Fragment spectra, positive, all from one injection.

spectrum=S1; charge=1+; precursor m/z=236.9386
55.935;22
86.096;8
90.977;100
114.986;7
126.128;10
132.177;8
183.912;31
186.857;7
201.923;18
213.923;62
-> Likely inorganic or metal-containing ion. Retention 5 s.

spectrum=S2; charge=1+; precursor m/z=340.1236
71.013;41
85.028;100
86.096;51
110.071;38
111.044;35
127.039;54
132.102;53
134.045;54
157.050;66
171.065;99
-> Best ion formula, uncertain: C12H22NO10+. Retention 19 s.
Peaks: m/z 171.065 C8H11O4+ | m/z 157.050 C7H9O4+ | m/z 127.039 C6H7O3+ | m/z 111.044 C6H7O2+ | m/z 85.028 C4H5O2+ | m/z 71.013 C3H3O2+

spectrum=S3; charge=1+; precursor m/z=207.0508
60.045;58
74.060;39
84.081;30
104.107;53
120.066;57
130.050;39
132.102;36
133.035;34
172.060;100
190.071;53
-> By mass alone: 172.060 C7H10NO4+, 130.050 C5H8NO3+, 60.045 C2H6NO+. Retention 14 s.

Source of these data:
Species: Homo sapiens
Mass spectrometer: Q Exactive
Sample: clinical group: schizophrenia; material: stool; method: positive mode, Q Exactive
Dataset: Schizophrenia and aging study
